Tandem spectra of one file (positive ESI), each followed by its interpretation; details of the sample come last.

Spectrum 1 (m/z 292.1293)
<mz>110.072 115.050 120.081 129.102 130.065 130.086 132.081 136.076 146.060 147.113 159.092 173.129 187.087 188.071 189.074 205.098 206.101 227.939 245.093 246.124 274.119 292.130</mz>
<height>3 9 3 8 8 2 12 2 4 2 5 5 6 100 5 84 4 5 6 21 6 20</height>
<assignment>"" "C4H7N2O2+" "" "" "C9H8N+" "" "C9H10N+" "" "C9H8NO+" "" "C10H11N2+" "" "C11H11N2O+" "C11H10NO2+" "" "C11H13N2O2+ loss of C3H5NO2" "" "" "C13H13N2O3+ loss of CH5NO" "C13H16N3O2+ loss of CH2O2" "C14H16N3O3+ loss of H2O" "precursor"</assignment>
Annotation?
Likely NC(CO)C(=O)NC(Cc1c[nH]c2ccccc12)C(=O)O or a close isomer (C14H17N3O4, [M+H]+). Class: Carboxylic acids and derivatives. Eluted at 97 s.
Ranked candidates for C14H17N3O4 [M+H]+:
- NC(CO)C(=O)NC(Cc1c[nH]c2ccccc12)C(=O)O (0.71)
- something else (0.29)

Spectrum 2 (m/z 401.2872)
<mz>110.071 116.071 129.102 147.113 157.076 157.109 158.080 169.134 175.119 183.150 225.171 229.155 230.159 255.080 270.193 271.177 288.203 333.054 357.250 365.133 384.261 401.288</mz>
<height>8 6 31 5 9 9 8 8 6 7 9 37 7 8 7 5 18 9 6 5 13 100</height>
<assignment>"C5H8N3+" "C5H10NO2+" "" "C6H15N2O2+" "C10H9N2+" "C6H13N4O+" "" "C9H17N2O+" "C6H15N4O2+" "C10H19N2O+" "C11H21N4O+" "C11H21N2O3+" "" "" "C12H24N5O2+" "C12H23N4O3+" "C12H26N5O3+" "" "C17H33N4O4+ loss of CH4N2" "" "C18H34N5O4+ loss of NH3" "precursor"</assignment>
Best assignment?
Tentatively Leu-Arg-Ile, CCC(C)C(NC(=O)C(CCCN=C(N)N)NC(=O)C(N)CC(C)C)C(=O)O or a related isomer (C18H36N6O4, [M+H]+). Class: Polypeptides. Eluted at 97 s.

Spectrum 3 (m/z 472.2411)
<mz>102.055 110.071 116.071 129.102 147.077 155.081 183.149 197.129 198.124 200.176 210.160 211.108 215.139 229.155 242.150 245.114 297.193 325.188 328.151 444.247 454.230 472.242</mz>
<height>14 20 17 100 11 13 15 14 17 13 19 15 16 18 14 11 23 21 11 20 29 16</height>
<assignment>"C4H8NO2+" "C5H8N3+" "C5H10NO2+" "" "C5H11N2O3+" "C7H11N2O2+" "C10H19N2O+" "C10H17N2O2+" "C9H16N3O2+" "C10H22N3O+" "C11H20N3O+" "C10H15N2O3+" "C10H19N2O3+" "C11H21N2O3+" "C11H20N3O3+" "C10H17N2O5+" "C14H25N4O3+" "C15H25N4O4+" "C14H22N3O6+" "C19H34N5O7+ loss of CO" "C20H32N5O7+ loss of H2O" "precursor"</assignment>
Identity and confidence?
Tentative composition C20H34N5O8+. A better scan would help confirm this. Eluted at 98 s.

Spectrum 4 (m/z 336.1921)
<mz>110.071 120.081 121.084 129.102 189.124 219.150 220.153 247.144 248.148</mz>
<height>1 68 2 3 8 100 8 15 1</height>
<assignment>"" "" "" "" "C8H17N2O3+" "C13H19N2O+" "" "C14H19N2O2+ loss of C3H7NO2" ""</assignment>
Identity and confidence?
Tentatively Phe-Val-Ala, CC(NC(=O)C(NC(=O)C(N)Cc1ccccc1)C(C)C)C(=O)O or a related isomer (C17H25N3O4, [M+H]+). Eluted at 101 s.
Ranked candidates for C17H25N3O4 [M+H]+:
- Phe-Val-Ala, CC(NC(=O)C(NC(=O)C(N)Cc1ccccc1)C(C)C)C(=O)O (0.35)
- something else (0.65)

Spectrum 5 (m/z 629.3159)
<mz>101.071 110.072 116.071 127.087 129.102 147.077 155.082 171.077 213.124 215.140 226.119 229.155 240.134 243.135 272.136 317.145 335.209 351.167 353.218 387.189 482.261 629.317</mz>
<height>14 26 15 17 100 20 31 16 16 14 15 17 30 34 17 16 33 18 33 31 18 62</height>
<assignment>"C4H9N2O+" "C5H8N3+" "C5H10NO2+" "C6H11N2O+" "" "C5H11N2O3+" "C7H11N2O2+" "C7H11N2O3+" "C10H17N2O3+" "C10H19N2O3+" "C10H16N3O3+" "C11H21N2O3+" "C11H18N3O3+" "C11H19N2O4+" "C10H18N5O4+" "" "C17H27N4O3+" "" "" "C16H27N4O7+" "" "precursor"</assignment>
Which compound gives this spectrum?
Ion C27H45N6O11+, likely [M+H]+ of C27H44N6O11; structure open. A better scan would help confirm this. Eluted at 105 s.

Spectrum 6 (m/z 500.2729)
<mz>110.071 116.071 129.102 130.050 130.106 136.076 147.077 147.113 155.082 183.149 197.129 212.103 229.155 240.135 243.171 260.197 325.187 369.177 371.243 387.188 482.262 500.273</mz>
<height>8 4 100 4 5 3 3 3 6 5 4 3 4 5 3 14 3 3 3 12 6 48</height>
<assignment>"C5H8N3+" "" "" "" "" "" "" "" "C7H11N2O2+" "C10H19N2O+" "" "" "C11H21N2O3+" "C11H18N3O3+" "" "C12H26N3O3+" "" "" "" "C16H27N4O7+" "C22H36N5O7+ loss of H2O" "precursor"</assignment>
What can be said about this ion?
Tentative composition C22H38N5O8+. Eluted at 105 s.

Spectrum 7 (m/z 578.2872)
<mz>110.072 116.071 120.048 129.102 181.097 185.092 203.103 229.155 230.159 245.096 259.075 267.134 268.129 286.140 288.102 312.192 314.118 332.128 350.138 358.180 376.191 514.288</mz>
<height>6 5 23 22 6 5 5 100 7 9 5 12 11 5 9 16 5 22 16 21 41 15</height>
<assignment>"C5H8N3+" "C5H10NO2+" "C4H10NOS+" "" "C9H13N2O2+" "C8H13N2O3+" "C8H15N2O4+" "C11H21N2O3+" "" "" "" "C13H19N2O4+" "C12H18N3O4+" "C12H20N3O5+" "" "C15H26N3O4+" "" "C13H22N3O5S+" "C13H24N3O6S+" "C16H28N3O4S+" "C16H30N3O5S+" "C23H40N5O8+ loss of CH4OS"</assignment>
Annotation?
Tentative composition C24H44N5O9S+. Eluted at 108 s.

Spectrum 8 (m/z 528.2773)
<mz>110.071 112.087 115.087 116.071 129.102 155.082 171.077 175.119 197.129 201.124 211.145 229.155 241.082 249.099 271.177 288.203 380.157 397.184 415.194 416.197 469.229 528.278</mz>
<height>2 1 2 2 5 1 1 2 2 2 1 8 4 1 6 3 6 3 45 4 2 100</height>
<assignment>"C5H8N3+" "" "C5H11N2O+" "C5H10NO2+" "" "" "" "" "" "C9H17N2O3+" "" "C11H21N2O3+" "C10H13N2O5+" "" "C12H23N4O3+" "C12H26N5O3+" "C16H22N5O6+" "C16H25N6O6+" "C16H27N6O7+" "" "" "precursor"</assignment>
Identity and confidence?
Ion C22H38N7O8+, likely [M+H]+ of C22H37N7O8; structure open. Eluted at 110 s.

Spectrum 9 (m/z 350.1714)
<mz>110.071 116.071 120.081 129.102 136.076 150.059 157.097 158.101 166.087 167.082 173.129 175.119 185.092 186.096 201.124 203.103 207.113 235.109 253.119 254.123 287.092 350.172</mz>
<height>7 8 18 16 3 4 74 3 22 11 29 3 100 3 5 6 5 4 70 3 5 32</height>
<assignment>"C5H8N3+" "C5H10NO2+" "" "" "" "" "C7H13N2O2+" "" "C9H12NO2+" "C8H11N2O2+" "C8H17N2O2+" "" "C8H13N2O3+" "" "C9H17N2O3+" "C8H15N2O4+" "C11H15N2O2+" "C12H15N2O3+" "C12H17N2O4+ loss of C5H7NO" "" "" "precursor"</assignment>
Identity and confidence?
Tentatively Pro-Ser-Phe, O=C(O)C(Cc1ccccc1)NC(=O)C(CO)NC(=O)C1CCCN1 or a related isomer (C17H23N3O5, [M+H]+). Class: Polypeptides. Eluted at 110 s.
Ranked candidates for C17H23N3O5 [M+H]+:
- Pro-Ser-Phe, O=C(O)C(Cc1ccccc1)NC(=O)C(CO)NC(=O)C1CCCN1 (0.35)
- something else (0.65)

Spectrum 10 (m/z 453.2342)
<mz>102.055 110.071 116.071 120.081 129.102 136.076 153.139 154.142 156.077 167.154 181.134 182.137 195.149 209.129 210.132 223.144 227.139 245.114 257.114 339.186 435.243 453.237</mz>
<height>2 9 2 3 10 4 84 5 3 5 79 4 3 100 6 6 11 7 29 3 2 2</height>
<assignment>"" "C5H8N3+" "" "" "" "" "C9H17N2+" "" "" "C10H19N2+" "C10H17N2O+" "" "" "C11H17N2O2+" "" "C12H19N2O2+" "C11H19N2O3+" "C10H17N2O5+" "C11H17N2O5+" "" "" "precursor"</assignment>
Annotation?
Ion C21H33N4O7+, likely [M+H]+ of C21H32N4O7; structure open. Eluted at 111 s.

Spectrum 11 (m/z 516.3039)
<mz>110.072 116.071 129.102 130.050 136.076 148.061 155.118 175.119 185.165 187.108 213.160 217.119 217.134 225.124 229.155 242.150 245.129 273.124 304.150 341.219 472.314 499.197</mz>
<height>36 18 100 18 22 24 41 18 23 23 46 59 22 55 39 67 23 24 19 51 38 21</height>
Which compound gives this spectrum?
Neutral losses: CO2 to 472.314. Small ions: 155.118 C8H15N2O+, 148.061 C5H10NO4+, 136.076 C8H10NO+, 130.050 C5H8NO3+, 116.071 C5H10NO2+, 110.072 C5H8N3+. Formula: undetermined. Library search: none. Eluted at 111 s.

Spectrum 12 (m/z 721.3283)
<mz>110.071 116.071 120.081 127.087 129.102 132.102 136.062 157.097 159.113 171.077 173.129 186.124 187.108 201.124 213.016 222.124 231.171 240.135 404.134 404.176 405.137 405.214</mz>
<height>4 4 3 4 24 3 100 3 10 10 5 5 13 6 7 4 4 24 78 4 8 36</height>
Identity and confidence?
Small ions: 173.129 C8H17N2O2+, 171.077 C7H11N2O3+, 159.113 C7H15N2O2+, 136.062 C5H6N5+. Formula: undetermined. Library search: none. Eluted at 113 s.

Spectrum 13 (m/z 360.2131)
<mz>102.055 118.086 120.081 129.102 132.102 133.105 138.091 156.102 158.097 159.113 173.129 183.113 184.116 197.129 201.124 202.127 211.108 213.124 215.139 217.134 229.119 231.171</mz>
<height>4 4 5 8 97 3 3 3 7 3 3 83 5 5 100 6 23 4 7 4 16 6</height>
<assignment>"" "C5H12NO2+" "" "" "C6H14NO2+" "" "" "" "C11H12N+" "" "" "C9H15N2O2+" "" "C10H17N2O2+" "C9H17N2O3+" "" "C10H15N2O3+" "C10H17N2O3+" "C10H19N2O3+" "C13H17N2O+" "C10H17N2O4+" "C11H23N2O3+"</assignment>
Best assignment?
Tentatively Glu-Val-Leu, CC(C)CC(NC(=O)C(NC(=O)C(N)CCC(=O)O)C(C)C)C(=O)O or a related isomer (C16H29N3O6, [M+H]+). Eluted at 114 s.

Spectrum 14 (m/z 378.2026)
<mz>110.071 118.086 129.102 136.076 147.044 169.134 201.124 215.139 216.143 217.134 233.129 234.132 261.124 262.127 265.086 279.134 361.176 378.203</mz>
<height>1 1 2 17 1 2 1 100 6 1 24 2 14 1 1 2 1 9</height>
<assignment>"" "" "" "C8H10NO+" "" "" "" "C10H19N2O3+" "" "" "C13H17N2O2+" "" "C14H17N2O3+" "" "" "" "" "precursor"</assignment>
What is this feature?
Likely Tyr-Pro-Val, CC(C)C(NC(=O)C1CCCN1C(=O)C(N)Cc1ccc(O)cc1)C(=O)O or a close isomer (C19H27N3O5, [M+H]+). Class: Carboxylic acids and derivatives. Eluted at 114 s.
Ranked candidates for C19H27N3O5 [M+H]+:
- Tyr-Pro-Val, CC(C)C(NC(=O)C1CCCN1C(=O)C(N)Cc1ccc(O)cc1)C(=O)O (0.74)
- something else (0.26)

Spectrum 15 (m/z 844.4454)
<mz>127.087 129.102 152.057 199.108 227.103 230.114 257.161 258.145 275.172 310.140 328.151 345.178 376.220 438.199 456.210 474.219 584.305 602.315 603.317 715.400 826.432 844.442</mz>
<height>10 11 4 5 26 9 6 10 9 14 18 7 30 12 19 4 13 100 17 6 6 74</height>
<assignment>"C6H11N2O+" "" "C5H6N5O+" "C9H15N2O3+" "C10H15N2O4+" "C9H16N3O4+" "C11H21N4O3+" "C11H20N3O4+" "C11H23N4O4+" "C14H20N3O5+" "" "" "" "" "" "" "" "" "" "C31H55N8O11+" "C36H60N9O13+ loss of H2O" "precursor"</assignment>
Best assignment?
Tentative composition C36H62N9O14+. Eluted at 115 s.

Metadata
Source: Pseudomonas sp. GV034
Instrument: Q Exactive
Preparation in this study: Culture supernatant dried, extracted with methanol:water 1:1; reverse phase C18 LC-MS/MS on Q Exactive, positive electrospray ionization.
Extract: methanol-water (1:1)
Material: culture supernatant
Method: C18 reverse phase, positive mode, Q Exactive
Medium: R2A
Strain: Pseudomonas sp. GV034
Title: Populus trees 153 microbial isolates
Accession: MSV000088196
